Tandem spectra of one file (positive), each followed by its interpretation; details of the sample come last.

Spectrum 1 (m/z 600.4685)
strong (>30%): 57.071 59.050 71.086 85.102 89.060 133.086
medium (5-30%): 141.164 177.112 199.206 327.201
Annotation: Main product ions: 71.086 C5H11+, 57.071 C4H9+. [M+NH4]+ of C30H62O10; a weak lead is CCCCCCCCCCOCC(C)OCC(C)OCCOCCOCCOCCOCCOCCOCCO or something close to it. Class: Organooxygen compounds. (p = 0.65). Energy setting: 27.5.
Candidates for C30H62O10 [M+NH4]+, with the chance of each: CCCCCCCCCCOCC(C)OCC(C)OCCOCCOCCOCCOCCOCCOCCO: 0.65 | Polidocanol, CCCCCCCCCCCCOCCOCCOCCOCCOCCOCCOCCOCCOCCO: 0.07 | none of these: 0.28

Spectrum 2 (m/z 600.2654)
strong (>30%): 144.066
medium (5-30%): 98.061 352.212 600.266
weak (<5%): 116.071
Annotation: Fragments: 352.212 C19H30NO5+, 144.066 C6H10NO3+. Best ion formula, uncertain: C28H42NO13+. (p = 0.78). Energy setting: 27.5.

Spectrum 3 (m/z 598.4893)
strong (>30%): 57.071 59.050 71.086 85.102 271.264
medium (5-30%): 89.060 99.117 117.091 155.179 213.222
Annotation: Assigned ions: 271.264 C17H35O2+, 213.222 C14H29O+, 85.102 C6H13+, 71.086 C5H11+, 59.050 C3H7O+, 57.071 C4H9+. [M+NH4]+ of C31H64O9; a weak lead is CCCCCCCCCCCCCCCOCCOCCOCCOCCOCCOCCOCCOCCO or something close to it. Class: Organooxygen compounds. (p = 0.52). Energy setting: 27.5.
Candidates for C31H64O9 [M+NH4]+, with the chance of each: CCCCCCCCCCCCOCC(C)OCC(C)OCC(C)OCCOCCOCCOCCOCCO: 0.20 | CCCCCCCCCCCCCCCOCCOCCOCCOCCOCCOCCOCCOCCO: 0.12 | CCCCCCCCCCCCCOCC(C)OCC(C)OCCOCCOCCOCCOCCOCCO: 0.06 | none of these: 0.62

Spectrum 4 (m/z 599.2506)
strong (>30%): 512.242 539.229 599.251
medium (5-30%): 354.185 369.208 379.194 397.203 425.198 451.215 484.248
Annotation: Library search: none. Tentative formulas, best first: C33H35N4O7+ (96% of fragment height). Mass differences fit C2H4O2 to 539.229. Energy setting: 27.5.

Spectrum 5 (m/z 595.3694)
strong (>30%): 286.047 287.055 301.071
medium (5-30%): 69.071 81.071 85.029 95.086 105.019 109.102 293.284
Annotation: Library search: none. No formula scored well. Low-mass fragments fit 109.102 C8H13+, 95.086 C7H11+, 81.071 C6H9+. Energy setting: 27.5.

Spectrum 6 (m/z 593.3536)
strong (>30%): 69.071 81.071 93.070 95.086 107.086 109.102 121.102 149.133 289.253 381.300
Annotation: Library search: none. Tentative formulas, best first: C29H53O12+ (84% of fragment height). Top candidate: [M+H]+ of C29H52O12. Under C29H53O12+: assigned ions: 95.086 C7H11+, 81.071 C6H9+. Energy setting: 27.5.

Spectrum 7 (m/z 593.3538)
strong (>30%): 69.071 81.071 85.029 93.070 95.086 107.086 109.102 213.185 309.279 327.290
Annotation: Main product ions: 309.279 C20H37O2+, 213.185 C13H25O2+, 109.102 C8H13+, 95.086 C7H11+, 85.029 C4H5O2+, 81.071 C6H9+. Likely formula C29H52O12 ([M+H]+, ion C29H53O12+). (p = 0.77). Energy setting: 27.5.

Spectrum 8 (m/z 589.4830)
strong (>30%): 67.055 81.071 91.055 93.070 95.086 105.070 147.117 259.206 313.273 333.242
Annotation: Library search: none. No formula scored well. Low-mass fragments fit 105.070 C8H9+, 95.086 C7H11+, 81.071 C6H9+. Energy setting: 27.5.

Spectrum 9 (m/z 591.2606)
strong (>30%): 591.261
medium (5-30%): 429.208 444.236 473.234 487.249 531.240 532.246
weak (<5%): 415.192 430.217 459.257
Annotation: Main product ions: 531.240 C33H31N4O3+, 430.217 C31H28NO+. Best ion formula, uncertain: C35H35N4O5+. (p = 0.56). Energy setting: 27.5.
Candidates for C35H34N4O5 [M+H]+, with the chance of each: C=CC1=C(C)C2=NC1=CC1=NC(=Cc3[nH]c(c(=C(O)CC(=O)OC)c3C)=CC3=NC(=C2)C(C)=C3CCC(=O)O)C(C=C)=C1C: 0.07 | C=Cc1c(C)c2cc3nc(c4c5nc(cc6[nH]c(cc1[nH]2)c(C)c6CC)C(C)=C5C(=O)OC(=O)C4)C1(CC1CC(=O)O)C3C: 0.05 | none of these: 0.88

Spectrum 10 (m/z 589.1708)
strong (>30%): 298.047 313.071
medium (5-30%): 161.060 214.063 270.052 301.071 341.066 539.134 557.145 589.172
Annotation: Fragment formulas: 557.145 C31H25O10+, 539.134 C31H23O9+, 341.066 C18H13O7+, 313.071 C17H13O6+, 301.071 C16H13O6+, 161.060 C10H9O2+. Best ion formula, uncertain: C32H29O11+. (p = 0.63). Energy setting: 27.5.

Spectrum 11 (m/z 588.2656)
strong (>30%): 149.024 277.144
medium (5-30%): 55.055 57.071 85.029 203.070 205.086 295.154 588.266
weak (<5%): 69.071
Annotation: Peaks explained: 295.154 C16H23O5+, 277.144 C16H21O4+, 205.086 C12H13O3+, 149.024 C8H5O3+, 57.071 C4H9+, 55.055 C4H7+. Best ion formula, uncertain: C27H42NO13+. (p = 0.55). Energy setting: 27.5.

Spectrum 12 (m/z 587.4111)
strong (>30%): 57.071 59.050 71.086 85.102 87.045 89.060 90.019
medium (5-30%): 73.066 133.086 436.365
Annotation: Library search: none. No formula scored well. Low-mass fragments fit 89.060 C4H9O2+, 87.045 C4H7O2+, 85.102 C6H13+. Commonly read as 89.060 (polyethylene glycol unit), though other structures fit. Energy setting: 27.5.

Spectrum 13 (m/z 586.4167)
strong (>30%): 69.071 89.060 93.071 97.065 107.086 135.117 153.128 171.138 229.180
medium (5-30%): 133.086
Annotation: Best ion formula, uncertain: C28H60NO11+. This spectrum alone may not be enough to confirm it. (p = 0.58). Energy setting: 27.5.
Candidates for C28H56O11 [M+NH4]+, with the chance of each: CCCCCCCCCC(=O)OCCOCCOCCOCCOCCOCCOCCOCCOCCO: 0.39 | none of these: 0.61

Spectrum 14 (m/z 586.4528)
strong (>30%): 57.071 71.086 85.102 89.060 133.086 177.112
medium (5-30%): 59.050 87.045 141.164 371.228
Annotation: Peaks explained: 133.086 C6H13O3+, 89.060 C4H9O2+, 71.086 C5H11+. [M+NH4]+ of C29H60O10; a weak lead is CCCCCCCCCCCOCCOCCOCCOCCOCCOCCOCCOCCOCCO or something close to it. Class: Organooxygen compounds. (p = 0.60). Energy setting: 27.5.
Candidates for C29H60O10 [M+NH4]+, with the chance of each: CCCCCCCCCCCOCCOCCOCCOCCOCCOCCOCCOCCOCCO: 0.60 | none of these: 0.40

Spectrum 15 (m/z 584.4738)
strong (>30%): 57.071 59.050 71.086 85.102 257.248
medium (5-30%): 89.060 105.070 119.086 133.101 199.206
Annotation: Fragments: 257.248 C16H33O2+, 105.070 C8H9+, 85.102 C6H13+, 71.086 C5H11+, 59.050 C3H7O+, 57.071 C4H9+. Likely formula C30H62O9 ([M+NH4]+, ion C30H66NO9+). Class: Organooxygen compounds. (p = 0.86). Energy setting: 27.5.
Candidates for C30H62O9 [M+NH4]+, with the chance of each: CCCCCCCCCCOCC(C)OCC(C)OCC(C)OCC(C)OCCOCCOCCOCCO (in silico): 0.22 | none of these: 0.78

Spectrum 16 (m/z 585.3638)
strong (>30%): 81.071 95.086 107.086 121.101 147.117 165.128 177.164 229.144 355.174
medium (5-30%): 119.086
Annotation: Main product ions: 177.164 C13H21+, 81.071 C6H9+. Best ion formula, uncertain: C31H53O10+. (p = 0.83). Energy setting: 27.5.

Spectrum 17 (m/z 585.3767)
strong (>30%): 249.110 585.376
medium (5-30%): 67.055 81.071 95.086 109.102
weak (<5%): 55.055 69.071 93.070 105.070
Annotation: Fragments: 249.110 C12H18NaO4+, 109.102 C8H13+. Likely formula C33H54O7 ([M+Na]+, ion C33H54NaO7+). (p = 0.77). Energy setting: 27.5.

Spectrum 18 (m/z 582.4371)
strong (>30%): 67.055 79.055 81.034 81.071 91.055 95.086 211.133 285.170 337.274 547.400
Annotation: Assigned ions: 547.400 C33H55O6+, 337.274 C21H37O3+, 81.071 C6H9+, 67.055 C5H7+. Best ion formula, uncertain: C33H60NO7+. Energy setting: 27.5.

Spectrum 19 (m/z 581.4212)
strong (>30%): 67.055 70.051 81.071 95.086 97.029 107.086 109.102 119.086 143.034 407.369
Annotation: Fragments: 97.029 C5H5O2+, 95.086 C7H11+. Best ion formula, uncertain: C37H57O5+. (p = 0.59). Energy setting: 27.5.

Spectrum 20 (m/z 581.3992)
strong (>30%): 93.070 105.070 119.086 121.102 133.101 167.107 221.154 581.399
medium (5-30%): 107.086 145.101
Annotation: Fragment formulas: 119.086 C9H11+, 105.070 C8H9+. Likely formula C40H52O3 ([M+H]+, ion C40H53O3+). (p = 0.76). Energy setting: 27.5.

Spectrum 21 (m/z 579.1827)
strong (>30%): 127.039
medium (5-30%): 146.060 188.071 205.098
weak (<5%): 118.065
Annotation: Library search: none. Tentative formulas, best first: C26H31N2O13+ (96% of fragment height). Low-mass fragments fit 127.039 C6H7O3+. Energy setting: 27.5.

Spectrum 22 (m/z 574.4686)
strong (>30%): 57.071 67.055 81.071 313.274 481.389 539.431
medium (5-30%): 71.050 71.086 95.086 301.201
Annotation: Assigned ions: 539.431 C32H59O6+, 481.389 C29H53O5+, 81.071 C6H9+, 67.055 C5H7+. Best ion formula, uncertain: C32H64NO7+. Energy setting: 27.5.

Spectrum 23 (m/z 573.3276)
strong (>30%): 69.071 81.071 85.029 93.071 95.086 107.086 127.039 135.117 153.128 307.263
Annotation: Assigned ions: 153.128 C10H17O+, 135.117 C10H15+, 95.086 C7H11+, 85.029 C4H5O2+, 81.071 C6H9+, 69.071 C5H9+. Likely formula C29H48O11 ([M+H]+, ion C29H49O11+). (p = 0.89). Energy setting: 27.5.

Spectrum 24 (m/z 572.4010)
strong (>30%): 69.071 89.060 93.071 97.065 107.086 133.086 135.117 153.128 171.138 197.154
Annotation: Fragment formulas: 197.154 C12H21O2+, 153.128 C10H17O+. Likely formula C27H54O11 ([M+NH4]+, ion C27H58NO11+). (p = 0.89). Energy setting: 27.5.

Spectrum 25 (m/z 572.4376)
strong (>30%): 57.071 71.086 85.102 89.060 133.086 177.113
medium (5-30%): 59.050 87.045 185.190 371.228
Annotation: Peaks explained: 133.086 C6H13O3+, 89.060 C4H9O2+, 85.102 C6H13+, 71.086 C5H11+. [M+NH4]+ of C28H58O10; a weak lead is CCCCCCCCCCOCCOCCOCCOCCOCCOCCOCCOCCOCCO or something close to it. Class: Organooxygen compounds. (p = 0.51). Energy setting: 27.5.
Candidates for C28H58O10 [M+NH4]+, with the chance of each: CCCCCCCCCCOCCOCCOCCOCCOCCOCCOCCOCCOCCO: 0.51 | CC(C)CCCCCCCOCCOCCOCCOCCOCCOCCOCCOCCOCCO: 0.04 | none of these: 0.45

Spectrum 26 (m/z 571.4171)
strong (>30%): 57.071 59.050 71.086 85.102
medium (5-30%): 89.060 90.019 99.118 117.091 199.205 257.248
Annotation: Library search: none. No formula scored well. Low-mass fragments fit 99.118 C7H15+, 89.060 C4H9O2+, 85.102 C6H13+. Commonly read as 89.060 (polyethylene glycol unit), though other structures fit. Energy setting: 27.5.

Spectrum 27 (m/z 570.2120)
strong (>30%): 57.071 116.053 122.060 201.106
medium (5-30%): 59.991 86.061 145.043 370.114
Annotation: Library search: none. No formula scored well. Low-mass fragments fit 122.060 C7H8NO+, 86.061 C4H8NO+. Energy setting: 27.5.

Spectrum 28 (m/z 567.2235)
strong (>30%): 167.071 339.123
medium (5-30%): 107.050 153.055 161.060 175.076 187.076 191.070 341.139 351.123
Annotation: Main product ions: 341.139 C20H21O5+, 339.123 C20H19O5+, 167.071 C9H11O3+, 153.055 C8H9O3+. Best ion formula, uncertain: C31H35O10+. (p = 0.77). Energy setting: 27.5.

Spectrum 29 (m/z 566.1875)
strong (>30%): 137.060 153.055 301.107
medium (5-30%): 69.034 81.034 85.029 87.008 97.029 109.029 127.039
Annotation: Likely formula C26H28O13 ([M+NH4]+, ion C26H32NO13+). (p = 0.82). Energy setting: 27.5.

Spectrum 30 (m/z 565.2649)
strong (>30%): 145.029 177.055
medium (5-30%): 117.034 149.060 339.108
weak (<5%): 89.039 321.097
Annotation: Main product ions: 177.055 C10H9O3+, 145.029 C9H5O2+, 117.034 C8H5O+. Likely formula C29H40O11 ([M+H]+, ion C29H41O11+). (p = 0.80). Energy setting: 27.5.
